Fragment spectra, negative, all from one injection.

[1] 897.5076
[71.0139, 9999] = C3H3O2-; [73.0294, 470] = C3H5O2-; [85.0297, 710] = C4H5O2-; [87.0088, 550] = C3H3O3-; [89.0246, 2090] = C3H5O3-; [97.0297, 710] = C5H5O2-; [99.0087, 450] = C4H3O3-; [101.0246, 2090] = C4H5O3-; [109.0661, 510] = C7H9O-; [113.0246, 880] = C5H5O3-; [119.0354, 780] = C4H7O4-; [125.0247, 810] = C6H5O3-; [171.1029, 4870] = C9H15O3-; [199.0979, 870] = C10H15O4-; [201.1133, 1060] = C10H17O4-; [207.1031, 1789] = C12H15O3-; [221.1185, 1850] = C13H17O3-; [225.1131, 1310] = C12H17O4-; [235.0821, 790] = C9H15O7-; [239.1291, 1140] = C13H19O4-; [255.2334, 6801] = C16H31O2-; [256.2364, 510]; [277.2178, 1240] = C18H29O2-; [379.1239, 450]; [397.1355, 5000] = C15H25O12-; [415.1439, 990]; [861.4871, 1080] = C43H73O17- loss of 2 H2O; [897.5007, 1639] = C43H77O19- (precursor)
C43H77O19-; most likely C43H78O19 as [M-H]-. No structure assigned. Estimated probability 0.80. CE 27.5.

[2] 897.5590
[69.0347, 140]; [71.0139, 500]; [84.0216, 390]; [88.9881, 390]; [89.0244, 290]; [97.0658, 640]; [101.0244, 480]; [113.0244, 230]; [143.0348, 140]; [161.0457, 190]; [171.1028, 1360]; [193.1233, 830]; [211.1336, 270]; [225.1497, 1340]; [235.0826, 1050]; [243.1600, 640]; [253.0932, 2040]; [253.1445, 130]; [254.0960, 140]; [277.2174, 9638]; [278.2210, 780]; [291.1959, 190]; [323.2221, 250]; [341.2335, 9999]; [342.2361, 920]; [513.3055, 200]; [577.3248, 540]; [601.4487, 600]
Fragments with one fitting formula: 171.1028 C9H15O3-, 97.0658 C6H9O-. No confident formula. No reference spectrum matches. CE 27.5.

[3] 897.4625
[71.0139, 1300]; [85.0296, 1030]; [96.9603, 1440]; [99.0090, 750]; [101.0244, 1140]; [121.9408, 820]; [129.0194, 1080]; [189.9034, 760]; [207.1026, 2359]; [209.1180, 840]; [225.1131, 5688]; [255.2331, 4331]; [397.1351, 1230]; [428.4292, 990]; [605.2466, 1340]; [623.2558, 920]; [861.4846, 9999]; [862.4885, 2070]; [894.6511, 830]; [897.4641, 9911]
Precursor loses HCl to 861.4846. Fragments with one fitting formula: 129.0194 C5H5O4-, 101.0244 C4H5O3-, 99.0090 C4H3O3-, 85.0296 C4H5O2-, 71.0139 C3H3O2-. No confident formula. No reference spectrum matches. CE 27.5.

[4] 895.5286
[71.0139, 2049] = C3H3O2-; [73.0296, 350]; [83.0139, 260]; [83.0504, 400] = C5H7O-; [85.0296, 380]; [88.9882, 820] = C2HO4-; [89.0245, 1770] = C3H5O3-; [101.0244, 1090] = C4H5O3-; [113.0246, 900] = C5H5O3-; [119.0351, 380]; [125.0249, 810] = C6H5O3-; [143.0349, 340]; [161.0463, 290]; [179.0556, 390]; [209.1184, 9999] = C12H17O3-; [210.1216, 430]; [227.1292, 1300] = C12H19O4-; [235.0830, 540] = C9H15O7-; [255.2333, 5029] = C16H31O2-; [256.2371, 410]; [259.1561, 420] = C13H23O5-; [287.0781, 310]; [379.1239, 1150]; [397.1353, 4541] = C15H25O12-; [398.1408, 290]; [415.1462, 600] = C15H27O13-; [514.7346, 240]; [653.3787, 360]
Best ion formula, uncertain: C44H79O18-. Estimated probability 0.56. CE 27.5.

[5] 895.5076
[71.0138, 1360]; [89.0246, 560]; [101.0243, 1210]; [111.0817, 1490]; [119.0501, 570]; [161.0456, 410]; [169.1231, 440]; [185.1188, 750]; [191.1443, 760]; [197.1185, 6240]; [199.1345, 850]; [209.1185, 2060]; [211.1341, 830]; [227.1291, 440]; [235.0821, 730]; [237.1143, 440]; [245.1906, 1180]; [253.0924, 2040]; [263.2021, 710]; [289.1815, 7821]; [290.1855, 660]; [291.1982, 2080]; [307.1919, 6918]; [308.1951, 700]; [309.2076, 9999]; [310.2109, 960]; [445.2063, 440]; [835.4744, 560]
Fragments with one fitting formula: 119.0501 C8H7O-, 111.0817 C7H11O-, 101.0243 C4H5O3-, 89.0246 C3H5O3-, 71.0138 C3H3O2-. No confident formula. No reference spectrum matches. CE 27.5.

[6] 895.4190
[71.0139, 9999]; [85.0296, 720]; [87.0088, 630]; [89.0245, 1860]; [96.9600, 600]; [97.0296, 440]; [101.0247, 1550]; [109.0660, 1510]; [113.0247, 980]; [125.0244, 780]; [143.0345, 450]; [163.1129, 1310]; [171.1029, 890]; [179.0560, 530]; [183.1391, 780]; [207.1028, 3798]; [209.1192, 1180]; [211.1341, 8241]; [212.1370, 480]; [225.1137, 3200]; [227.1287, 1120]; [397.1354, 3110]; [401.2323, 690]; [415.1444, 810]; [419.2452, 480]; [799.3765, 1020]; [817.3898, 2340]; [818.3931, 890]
Fragments with one fitting formula: 171.1029 C9H15O3-, 163.1129 C11H15O-, 125.0244 C6H5O3-, 113.0247 C5H5O3-, 109.0660 C7H9O-, 101.0247 C4H5O3-, 89.0245 C3H5O3-, 87.0088 C3H3O3-, 85.0296 C4H5O2-, 71.0139 C3H3O2-. Commonly read as 89.0245 (lactate), though other structures fit. No confident formula. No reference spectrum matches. CE 27.5.

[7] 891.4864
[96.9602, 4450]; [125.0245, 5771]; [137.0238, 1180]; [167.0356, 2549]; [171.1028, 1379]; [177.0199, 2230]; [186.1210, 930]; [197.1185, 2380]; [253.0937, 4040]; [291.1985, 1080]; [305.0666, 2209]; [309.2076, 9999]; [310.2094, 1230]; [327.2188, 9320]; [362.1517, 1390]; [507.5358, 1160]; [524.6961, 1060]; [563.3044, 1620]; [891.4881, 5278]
Fragments with one fitting formula: 171.1028 C9H15O3-, 125.0245 C6H5O3-. No confident formula. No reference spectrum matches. CE 27.5.

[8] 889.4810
[71.0139, 1450] = C3H3O2-; [73.0295, 250]; [85.0297, 330]; [87.0087, 360]; [89.0246, 1330] = C3H5O3-; [97.0296, 270]; [101.0246, 1180] = C4H5O3-; [113.0247, 870] = C5H5O3-; [116.9286, 330]; [119.0354, 310]; [125.0246, 700] = C6H5O3-; [127.1131, 220]; [143.0353, 280]; [161.0460, 330]; [171.1029, 9999] = C9H15O3-; [172.1062, 330]; [179.0567, 450] = C6H11O6-; [235.0828, 610] = C9H15O7-; [277.2176, 5390] = C18H29O2-; [278.2215, 380]; [287.0785, 220]; [305.0878, 250]; [379.1248, 1400] = C15H23O11-; [397.1355, 4099] = C15H25O12-; [398.1392, 260]; [415.1454, 800] = C15H27O13-; [551.2348, 390]; [569.2458, 450] = C24H41O15-
Best ion formula, uncertain: C44H73O18-. Estimated probability 0.64. CE 27.5.

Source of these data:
Study organism: Rhynchosia volubilis
MS platform: Q Exactive
Data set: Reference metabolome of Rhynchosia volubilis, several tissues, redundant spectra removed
